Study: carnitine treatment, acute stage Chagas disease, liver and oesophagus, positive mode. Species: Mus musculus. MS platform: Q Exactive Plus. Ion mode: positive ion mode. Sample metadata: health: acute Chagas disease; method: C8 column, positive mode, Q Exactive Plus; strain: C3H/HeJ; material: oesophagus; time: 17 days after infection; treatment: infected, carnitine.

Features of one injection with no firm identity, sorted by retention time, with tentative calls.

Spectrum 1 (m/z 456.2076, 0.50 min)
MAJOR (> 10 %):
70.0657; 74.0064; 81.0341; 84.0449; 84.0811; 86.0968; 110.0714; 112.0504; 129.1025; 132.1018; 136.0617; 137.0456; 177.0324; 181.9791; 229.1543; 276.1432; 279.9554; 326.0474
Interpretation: Neutral losses: C12H20O10 to 132.1018. Ion C18H34NO12+, likely [M+H]+ of C18H33NO12; structure open. This scan alone may not settle the call. (p = 0.90).
Candidates for C18H33NO12 [M+H]+, with the chance of each: 9% CC(C)CC(NCC1(O)OC(CO)C(OC2OC(CO)C(O)C(O)C2O)C1O)C(=O)O | 7% CC(C)CC(NCC1(O)OCC(O)C(OC2OC(CO)C(O)C(O)C2O)C1O)C(=O)O | 84% something else

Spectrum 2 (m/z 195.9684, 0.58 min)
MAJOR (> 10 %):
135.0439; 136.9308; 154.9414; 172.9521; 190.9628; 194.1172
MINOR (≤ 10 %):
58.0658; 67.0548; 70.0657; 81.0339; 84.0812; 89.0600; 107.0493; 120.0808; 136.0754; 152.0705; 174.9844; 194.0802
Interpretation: Not annotated.

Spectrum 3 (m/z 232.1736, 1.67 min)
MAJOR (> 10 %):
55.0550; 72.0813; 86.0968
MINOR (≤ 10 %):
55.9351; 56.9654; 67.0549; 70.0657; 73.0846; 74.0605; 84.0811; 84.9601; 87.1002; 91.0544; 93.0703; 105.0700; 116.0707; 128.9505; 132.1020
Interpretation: Ion C11H23N2O3+, likely [M+H]+ of C11H22N2O3; structure open. Class: Carboxylic acids and derivatives. The selected precursor is its M+1 isotope peak. (p = 0.86)

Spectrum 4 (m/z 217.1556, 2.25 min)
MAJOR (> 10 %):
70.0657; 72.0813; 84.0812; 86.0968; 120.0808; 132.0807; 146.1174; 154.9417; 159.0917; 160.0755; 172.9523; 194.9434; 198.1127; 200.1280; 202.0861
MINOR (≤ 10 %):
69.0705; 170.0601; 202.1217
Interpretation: Composition C10H21N2O3+; not identified further. This scan alone may not settle the call.

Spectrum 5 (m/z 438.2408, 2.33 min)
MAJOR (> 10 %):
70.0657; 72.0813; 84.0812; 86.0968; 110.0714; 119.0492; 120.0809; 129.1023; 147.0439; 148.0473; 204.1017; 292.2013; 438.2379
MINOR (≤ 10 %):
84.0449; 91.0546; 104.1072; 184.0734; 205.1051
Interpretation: Fragment formulas: 147.0439 C9H7O2+, 70.0657 C4H8N+. [M+H]+ of C25H31N3O4; best candidate, uncertain: Dicoumaroyl Spermidine, O=C(C=Cc1ccc(O)cc1)NCCCCNCCCNC(=O)C=Cc1ccc(O)cc1. (p = 0.65).
Candidates for C25H31N3O4 [M+H]+, with the chance of each: 65% Dicoumaroyl Spermidine, O=C(C=Cc1ccc(O)cc1)NCCCCNCCCNC(=O)C=Cc1ccc(O)cc1 | 5% O=C1CC(c2ccc(O)cc2)NCCCN(C(=O)C=Cc2ccc(O)cc2)CCCCN1 | 3% NCCCNCCCCN(C(=O)C=Cc1ccc(O)cc1)C(=O)C=Cc1ccc(O)cc1 | 27% something else

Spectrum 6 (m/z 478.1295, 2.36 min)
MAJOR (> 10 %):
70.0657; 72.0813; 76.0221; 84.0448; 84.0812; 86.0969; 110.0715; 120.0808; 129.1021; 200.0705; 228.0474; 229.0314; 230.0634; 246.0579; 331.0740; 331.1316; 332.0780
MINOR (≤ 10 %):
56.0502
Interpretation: Low-mass fragments fit 120.0808 C8H10N+, 110.0715 C5H8N3+, 86.0969 C5H12N+, 84.0812 C5H10N+, 84.0448 C4H6NO+, 72.0813 C4H10N+, 70.0657 C4H8N+, 56.0502 C3H6N+. Possible markers: 120.0808 (phenylalanine immonium), 110.0715 (histidine immonium), 84.0812 (lysine or pipecolate immonium). Candidate ion formulas, none certain: C17H24N3O13+, score 0.27.

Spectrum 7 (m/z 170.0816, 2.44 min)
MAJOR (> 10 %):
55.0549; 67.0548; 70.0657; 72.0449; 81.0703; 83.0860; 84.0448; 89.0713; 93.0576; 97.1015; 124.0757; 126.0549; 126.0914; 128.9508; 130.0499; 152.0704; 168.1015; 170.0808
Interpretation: Neutral losses: H2O to 152.0704, CO2 to 126.0914, CH2O2 to 124.0757. Peaks explained: 130.0499 C5H8NO3+, 84.0448 C4H6NO+, 72.0449 C3H6NO+, 55.0549 C4H7+. Best ion formula, uncertain: C8H12NO3+. (p = 0.87)

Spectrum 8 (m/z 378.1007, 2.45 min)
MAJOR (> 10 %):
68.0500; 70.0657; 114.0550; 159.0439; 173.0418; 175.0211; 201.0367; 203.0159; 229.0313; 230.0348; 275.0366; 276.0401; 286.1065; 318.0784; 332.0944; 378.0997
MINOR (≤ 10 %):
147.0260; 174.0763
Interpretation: Neutral losses: C8H13NO5 to 175.0211. Low-mass fragments fit 114.0550 C5H8NO2+, 70.0657 C4H8N+, 68.0500 C4H6N+. Possible markers: 70.0657 (proline immonium).

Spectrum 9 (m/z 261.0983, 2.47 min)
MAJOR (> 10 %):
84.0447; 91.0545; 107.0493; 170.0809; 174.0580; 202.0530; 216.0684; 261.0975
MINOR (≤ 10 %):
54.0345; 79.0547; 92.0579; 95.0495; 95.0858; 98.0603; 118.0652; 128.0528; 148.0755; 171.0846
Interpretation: Best ion formula, uncertain: C12H13N4O3+. This scan alone may not settle the call.

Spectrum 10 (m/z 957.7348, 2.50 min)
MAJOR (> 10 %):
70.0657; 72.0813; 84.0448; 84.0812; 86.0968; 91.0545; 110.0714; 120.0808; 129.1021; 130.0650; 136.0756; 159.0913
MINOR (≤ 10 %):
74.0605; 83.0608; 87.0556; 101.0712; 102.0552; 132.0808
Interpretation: Low-mass fragments fit 120.0808 C8H10N+, 110.0714 C5H8N3+, 91.0545 C7H7+, 86.0968 C5H12N+, 84.0812 C5H10N+, 84.0448 C4H6NO+, 72.0813 C4H10N+, 70.0657 C4H8N+. Possible markers: 120.0808 (phenylalanine immonium), 110.0714 (histidine immonium), 86.0968 (leucine or isoleucine immonium).

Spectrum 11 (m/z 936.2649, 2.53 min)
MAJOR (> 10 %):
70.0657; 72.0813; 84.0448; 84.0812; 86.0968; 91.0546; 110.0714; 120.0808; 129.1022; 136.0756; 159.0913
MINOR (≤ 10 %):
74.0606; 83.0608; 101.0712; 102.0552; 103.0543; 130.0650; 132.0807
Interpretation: Low-mass fragments fit 120.0808 C8H10N+, 110.0714 C5H8N3+, 91.0546 C7H7+, 86.0968 C5H12N+, 84.0812 C5H10N+, 84.0448 C4H6NO+, 72.0813 C4H10N+, 70.0657 C4H8N+. Possible markers: 120.0808 (phenylalanine immonium), 110.0714 (histidine immonium), 86.0968 (leucine or isoleucine immonium).

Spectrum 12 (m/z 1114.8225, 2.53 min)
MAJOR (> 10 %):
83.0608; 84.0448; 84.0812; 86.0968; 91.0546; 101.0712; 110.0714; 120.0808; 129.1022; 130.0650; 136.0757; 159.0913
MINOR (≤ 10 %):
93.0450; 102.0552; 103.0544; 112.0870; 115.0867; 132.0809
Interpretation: Low-mass fragments fit 159.0913 C10H11N2+, 130.0650 C9H8N+, 120.0808 C8H10N+, 110.0714 C5H8N3+, 91.0546 C7H7+, 86.0968 C5H12N+, 84.0812 C5H10N+, 84.0448 C4H6NO+. Possible markers: 159.0913 (tryptophan immonium), 120.0808 (phenylalanine immonium), 110.0714 (histidine immonium).

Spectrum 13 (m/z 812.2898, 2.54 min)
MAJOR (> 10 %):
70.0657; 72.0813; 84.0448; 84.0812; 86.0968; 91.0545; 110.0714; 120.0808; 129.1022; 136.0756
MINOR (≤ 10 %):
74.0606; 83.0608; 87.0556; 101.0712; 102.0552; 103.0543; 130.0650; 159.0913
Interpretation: Low-mass fragments fit 120.0808 C8H10N+, 110.0714 C5H8N3+, 91.0545 C7H7+, 86.0968 C5H12N+, 84.0812 C5H10N+, 84.0448 C4H6NO+, 72.0813 C4H10N+, 70.0657 C4H8N+. Possible markers: 120.0808 (phenylalanine immonium), 110.0714 (histidine immonium), 84.0812 (lysine or pipecolate immonium).

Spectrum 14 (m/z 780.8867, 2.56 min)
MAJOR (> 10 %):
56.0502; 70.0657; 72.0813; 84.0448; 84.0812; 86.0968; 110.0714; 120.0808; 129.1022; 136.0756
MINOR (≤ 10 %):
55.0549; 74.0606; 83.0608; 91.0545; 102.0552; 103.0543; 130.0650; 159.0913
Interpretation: Low-mass fragments fit 120.0808 C8H10N+, 110.0714 C5H8N3+, 86.0968 C5H12N+, 84.0812 C5H10N+, 84.0448 C4H6NO+, 72.0813 C4H10N+, 70.0657 C4H8N+, 56.0502 C3H6N+. Possible markers: 120.0808 (phenylalanine immonium), 110.0714 (histidine immonium), 86.0968 (leucine or isoleucine immonium).

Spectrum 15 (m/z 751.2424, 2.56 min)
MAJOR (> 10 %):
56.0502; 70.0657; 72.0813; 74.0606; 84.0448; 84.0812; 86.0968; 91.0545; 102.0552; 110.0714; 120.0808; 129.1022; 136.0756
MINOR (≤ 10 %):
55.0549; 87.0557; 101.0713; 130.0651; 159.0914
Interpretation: Low-mass fragments fit 120.0808 C8H10N+, 110.0714 C5H8N3+, 86.0968 C5H12N+, 84.0812 C5H10N+, 84.0448 C4H6NO+, 72.0813 C4H10N+, 70.0657 C4H8N+, 56.0502 C3H6N+. Possible markers: 120.0808 (phenylalanine immonium), 110.0714 (histidine immonium), 86.0968 (leucine or isoleucine immonium).
